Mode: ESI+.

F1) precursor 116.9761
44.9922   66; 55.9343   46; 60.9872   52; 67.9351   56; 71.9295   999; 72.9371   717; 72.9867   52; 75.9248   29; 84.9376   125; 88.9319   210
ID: Reads as inorganic or metal-containing ion.

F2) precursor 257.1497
42.0338   80 (C2H4N+); 55.0173   45 (C3H3O+); 55.0546   117 (C4H7+); 56.0494   50 (C3H6N+); 57.0695   65 (C4H9+); 83.0611   106 (C4H7N2+); 83.0854   377 (C6H11+); 84.0446   641 (C4H6NO+); 96.9370   52; 101.0726   119; 110.0716   45; 111.0791   332; 113.9619   62; 128.1079   82 (C7H14NO+); 129.0645   167; 130.0494   999 (C5H8NO3+); 147.0753   159 (C5H11N2O3+); 212.9425   65
ID: Ion C12H21N2O4+, likely [M+H]+ of C12H20N2O4; structure open. Class: Carboxylic acids and derivatives.
Candidates for C12H20N2O4 [M+H]+, with the chance of each: N(2)-[(2E)-3-methylhex-2-enoyl]-glutamine, CCCC(C)=CC(=O)NC(CCC(N)=O)C(=O)O (0.17); 5-amino-2-(hept-2-enoylamino)-5-oxopentanoic acid, CCCCC=CC(=O)NC(CCC(N)=O)C(=O)O (in silico) (0.06); other (0.77)

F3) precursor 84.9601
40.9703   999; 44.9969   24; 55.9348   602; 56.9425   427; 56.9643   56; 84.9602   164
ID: Reads as inorganic or metal-containing ion.

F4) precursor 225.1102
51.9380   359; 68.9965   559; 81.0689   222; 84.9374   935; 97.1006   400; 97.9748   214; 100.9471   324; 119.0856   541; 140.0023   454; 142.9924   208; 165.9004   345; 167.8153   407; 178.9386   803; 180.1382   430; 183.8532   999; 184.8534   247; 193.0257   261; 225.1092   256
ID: Fragments with one fitting formula: 119.0856 C9H11+, 97.1006 C7H13+. No confident formula. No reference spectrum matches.

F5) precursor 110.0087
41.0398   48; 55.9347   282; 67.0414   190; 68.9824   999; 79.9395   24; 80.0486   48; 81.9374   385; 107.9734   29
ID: Reads as inorganic or metal-containing ion.

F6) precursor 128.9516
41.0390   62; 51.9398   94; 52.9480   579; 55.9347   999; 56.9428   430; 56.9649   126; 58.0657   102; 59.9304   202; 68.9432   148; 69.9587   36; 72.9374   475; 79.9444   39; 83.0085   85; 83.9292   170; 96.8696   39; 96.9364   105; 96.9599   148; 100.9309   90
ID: Reads as inorganic or metal-containing ion.

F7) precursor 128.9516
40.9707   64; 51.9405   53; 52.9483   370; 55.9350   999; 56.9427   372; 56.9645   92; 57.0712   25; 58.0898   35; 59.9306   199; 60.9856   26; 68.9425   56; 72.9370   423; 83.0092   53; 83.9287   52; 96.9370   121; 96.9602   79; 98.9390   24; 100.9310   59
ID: Reads as inorganic or metal-containing ion.

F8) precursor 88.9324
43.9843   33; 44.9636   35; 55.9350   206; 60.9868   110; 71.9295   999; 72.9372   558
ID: Reads as inorganic or metal-containing ion.

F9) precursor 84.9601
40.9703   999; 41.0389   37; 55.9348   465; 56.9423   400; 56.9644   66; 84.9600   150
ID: Reads as inorganic or metal-containing ion.

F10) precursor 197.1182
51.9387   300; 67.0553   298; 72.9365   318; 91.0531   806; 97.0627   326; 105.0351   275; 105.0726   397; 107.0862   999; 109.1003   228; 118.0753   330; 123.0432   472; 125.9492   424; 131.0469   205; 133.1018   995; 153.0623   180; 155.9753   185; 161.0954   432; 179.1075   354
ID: [M+H]+ of C11H16O3; best candidate, uncertain: Loliolide, CC1(C)CC(O)CC2(C)OC(=O)C=C12.

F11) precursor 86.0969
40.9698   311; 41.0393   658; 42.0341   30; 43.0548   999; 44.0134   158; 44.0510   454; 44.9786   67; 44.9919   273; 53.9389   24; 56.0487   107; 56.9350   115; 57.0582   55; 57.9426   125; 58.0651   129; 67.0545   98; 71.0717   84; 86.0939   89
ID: Losses from the precursor: C2H4 to 58.0651, C3H6 to 44.0510, C2H7N to 41.0393. Fragments with one fitting formula: 58.0651 C3H8N+, 43.0548 C3H7+. No confident formula. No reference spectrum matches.

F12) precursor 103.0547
41.0386   39; 44.9918   82; 46.9876   36; 46.9951   65; 51.0239   226; 55.9351   105; 57.9326   45; 60.9858   26; 70.9461   20; 72.9377   198; 72.9875   22; 74.9381   105; 77.0388   999 (C6H5+ (C2H2 lost)); 103.0540   145 (C8H7+ (precursor))
ID: Best ion formula, uncertain: C8H7+. The call may need more than this one scan.

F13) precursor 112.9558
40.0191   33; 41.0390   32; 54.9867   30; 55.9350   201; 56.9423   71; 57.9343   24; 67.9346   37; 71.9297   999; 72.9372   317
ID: Reads as inorganic or metal-containing ion.

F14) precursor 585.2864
74.0599   163 (C3H8NO+); 116.0704   654 (C5H10NO2+); 173.0919   999 (C7H13N2O3+); 186.1236   215 (C8H16N3O2+); 225.1227   97 (C11H17N2O3+); 260.1241   725 (C10H18N3O5+); 326.1710   315 (C15H24N3O5+); 361.1731   240; 377.1809   300; 395.1916   324; 408.1880   159 (C18H26N5O6+); 413.2020   98 (C18H29N4O7+); 434.2044   116; 452.2140   613 (C20H30N5O7+); 549.2617   92; 567.2729   102; 579.2733   103; 585.2833   211 (C25H41N6O10+ (precursor))
ID: Best ion formula, uncertain: C25H41N6O10+.

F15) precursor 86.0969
40.9703   42; 41.0391   999 (C3H5+ (C2H7N lost)); 41.0642   20; 43.0546   722 (C3H7+ (C2H5N lost)); 44.0502   963 (C2H6N+ (C3H6 lost)); 44.9921   108; 55.9363   42; 55.9556   25; 56.9352   68; 57.9431   90; 68.0473   25; 86.0947   43
ID: Ion C5H12N+, likely [M+H]+ of C5H11N; structure open.
Candidates for C5H11N [M+H]+, with the chance of each: 1-propylaziridine, CCCN1CC1 (0.05); 3-methylbutan-1-imine, CC(C)CC=N (0.05); pentan-2-imine, CCCC(C)=N (0.04); other (0.86)

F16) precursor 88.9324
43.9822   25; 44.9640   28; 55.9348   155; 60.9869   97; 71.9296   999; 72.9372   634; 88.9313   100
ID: Reads as inorganic or metal-containing ion.

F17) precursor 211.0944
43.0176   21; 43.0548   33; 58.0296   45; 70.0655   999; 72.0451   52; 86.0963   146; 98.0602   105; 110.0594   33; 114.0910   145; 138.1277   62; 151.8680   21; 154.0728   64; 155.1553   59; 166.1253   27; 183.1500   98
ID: Fragments with one fitting formula: 70.0655 C4H8N+. No confident formula. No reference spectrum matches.

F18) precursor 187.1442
43.0558   198; 56.0502   789 (C3H6N+); 57.0706   327 (C4H9+); 58.0644   118 (C3H8N+); 68.0506   223; 70.0640   302; 72.9359   142; 74.0606   833 (C3H8NO+); 86.0586   467; 86.0957   999 (C5H12N+); 87.0556   268 (C3H7N2O+); 96.0807   159 (C6H10N+ (C3H9NO2 lost)); 101.0733   165; 115.0550   256; 126.0918   316 (C7H12NO+ (C2H7NO lost)); 126.1249   290; 131.1643   131; 141.1465   205
ID: Ion C9H19N2O2+, likely [M+H]+ of C9H18N2O2; structure open. Class: Carboxylic acids and derivatives.

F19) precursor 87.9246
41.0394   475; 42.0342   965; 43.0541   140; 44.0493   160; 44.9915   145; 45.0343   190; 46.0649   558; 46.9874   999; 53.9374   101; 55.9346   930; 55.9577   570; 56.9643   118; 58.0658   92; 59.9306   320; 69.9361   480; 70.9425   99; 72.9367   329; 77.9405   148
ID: Losses from the precursor: CO to 59.9306, H2S to 53.9374. No confident formula. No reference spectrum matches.

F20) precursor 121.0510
52.0189   38 (C3H2N+ (C2H3N3 lost)); 60.9869   35; 67.0294   179 (C3H3N2+ (C2H2N2 lost)); 75.0027   15; 77.0395   18; 79.0547   12; 79.9416   24; 94.0401   555 (C4H4N3+ (HCN lost)); 103.0536   11; 121.0508   999 (C5H5N4+ (precursor))
ID: [M+H]+ of C5H4N4, probably Purine, c1ncc2nc[nH]c2n1.
Candidates for C5H4N4 [M+H]+, with the chance of each: Purine, c1ncc2nc[nH]c2n1 (0.85); other (0.15)

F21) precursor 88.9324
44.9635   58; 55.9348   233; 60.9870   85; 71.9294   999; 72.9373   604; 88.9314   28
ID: Reads as inorganic or metal-containing ion.

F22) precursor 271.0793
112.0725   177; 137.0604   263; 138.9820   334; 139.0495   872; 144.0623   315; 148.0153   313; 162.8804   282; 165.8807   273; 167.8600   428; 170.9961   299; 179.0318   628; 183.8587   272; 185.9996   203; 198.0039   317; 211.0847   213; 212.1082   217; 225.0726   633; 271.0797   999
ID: Losses from the precursor: CH2O2 to 225.0726. Fragments with one fitting formula: 139.0495 C6H7N2O2+. No confident formula. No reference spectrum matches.

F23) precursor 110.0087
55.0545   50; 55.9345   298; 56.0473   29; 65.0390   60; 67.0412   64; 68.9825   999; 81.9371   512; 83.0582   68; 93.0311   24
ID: Reads as inorganic or metal-containing ion.

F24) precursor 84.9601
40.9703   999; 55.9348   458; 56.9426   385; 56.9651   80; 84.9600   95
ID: Reads as inorganic or metal-containing ion.

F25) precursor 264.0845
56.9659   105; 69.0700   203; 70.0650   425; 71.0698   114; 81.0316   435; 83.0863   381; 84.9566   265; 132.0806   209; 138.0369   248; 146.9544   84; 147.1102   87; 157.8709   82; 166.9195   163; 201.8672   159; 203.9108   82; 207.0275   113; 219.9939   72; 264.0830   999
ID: Best ion formula, uncertain: C11H15NNaO5+.

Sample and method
Species: Homo sapiens
Mass spectrometer: 6545 Q-TOF LC/MS
Dose: 15 uL injection
Title: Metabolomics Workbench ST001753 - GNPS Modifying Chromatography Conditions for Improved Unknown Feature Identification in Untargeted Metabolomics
Keywords: GNPS
Accession: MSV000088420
